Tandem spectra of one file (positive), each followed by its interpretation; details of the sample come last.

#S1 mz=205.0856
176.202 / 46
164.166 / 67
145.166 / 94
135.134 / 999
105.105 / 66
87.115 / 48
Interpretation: Ion formula C12H13O3+; adduct and structure open. A better scan would help confirm this. Some main peaks are unassigned, so the spectrum may be mixed. tR 1523 s.

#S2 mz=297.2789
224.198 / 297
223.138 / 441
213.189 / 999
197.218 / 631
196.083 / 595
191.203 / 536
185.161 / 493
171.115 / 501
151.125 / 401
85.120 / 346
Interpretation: Ion formula probably C19H37O2+. A better scan would help confirm this. Some main peaks are unassigned, so the spectrum may be mixed. tR 1514 s.

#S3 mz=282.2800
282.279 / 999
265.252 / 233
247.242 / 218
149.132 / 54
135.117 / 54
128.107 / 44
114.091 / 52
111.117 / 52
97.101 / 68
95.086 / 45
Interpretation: Tentatively the lipid FA 18:1 amide (C18H35NO, [M+H]+). Confidence 0.61. tR 1523 s.
Peaks:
- 95.086 = C7H11+
- 97.101 = C7H13+
- 111.117 = C8H15+
- 114.091 = C6H12NO+
- 128.107 = C7H14NO+
- 135.117 = C10H15+
- 149.132 = C11H17+
- 247.242 = C18H31+
- 265.252 = C18H33O+
- 282.279 = C18H36NO+ (precursor)

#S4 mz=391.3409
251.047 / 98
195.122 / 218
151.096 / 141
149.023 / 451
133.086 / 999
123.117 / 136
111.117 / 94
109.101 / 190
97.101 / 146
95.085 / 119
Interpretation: Tentatively 2-[2-[2-(2-tetradecoxyethoxy)ethoxy]ethoxy]ethanol, CCCCCCCCCCCCCCOCCOCCOCCOCCO or a related isomer (C22H46O5, [M+H]+). Likely class: Organooxygen compounds. Confidence 0.51. tR 1524 s.
Ranked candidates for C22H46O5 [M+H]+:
- 38% 2-[2-[2-(2-tetradecoxyethoxy)ethoxy]ethoxy]ethanol, CCCCCCCCCCCCCCOCCOCCOCCOCCO
- 62% none of these
Peaks:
- 95.085 = C7H11+
- 97.101 = C7H13+
- 109.101 = C8H13+
- 111.117 = C8H15+
- 123.117 = C9H15+
- 151.096 = C6H15O4+
- 195.122 = C8H19O5+

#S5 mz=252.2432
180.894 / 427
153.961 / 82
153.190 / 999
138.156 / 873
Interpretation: Ion formula C15H30N3+; adduct and structure open. A better scan would help confirm this. Some main peaks are unassigned, so the spectrum may be mixed. tR 1522 s.

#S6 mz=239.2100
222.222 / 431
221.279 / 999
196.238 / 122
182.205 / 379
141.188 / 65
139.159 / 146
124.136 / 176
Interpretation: Ion formula probably C14H27N2O+. A better scan would help confirm this. Some main peaks are unassigned, so the spectrum may be mixed. tR 1515 s.

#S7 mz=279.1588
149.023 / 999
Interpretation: Tentatively Dibutyl phthalate, CCCCOC(=O)c1ccccc1C(=O)OCCCC or a related isomer (C16H22O4, [M+H]+). Likely class: Benzene and substituted derivatives. Confidence 0.51. tR 1515 s.
Ranked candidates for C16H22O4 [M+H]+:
- 51% Dibutyl phthalate, CCCCOC(=O)c1ccccc1C(=O)OCCCC
- 7% Diisobutyl phthalate, CC(C)COC(=O)c1ccccc1C(=O)OCC(C)C
- 5% MEHP, CCCCC(CC)COC(=O)c1ccccc1C(=O)O
- 37% none of these
Peaks:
- 149.023 = C8H5O3+

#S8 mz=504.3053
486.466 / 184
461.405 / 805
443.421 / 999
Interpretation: Ion formula probably C23H48NNaO7P+. A better scan would help confirm this. Some main peaks are unassigned, so the spectrum may be mixed. tR 1517 s.

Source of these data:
Species: Homo sapiens
Acquired on: LTQ Orbitrap Velos
Treatment: mock infection
Time: 0 h
Material: primary human airway epithelial cells
Method: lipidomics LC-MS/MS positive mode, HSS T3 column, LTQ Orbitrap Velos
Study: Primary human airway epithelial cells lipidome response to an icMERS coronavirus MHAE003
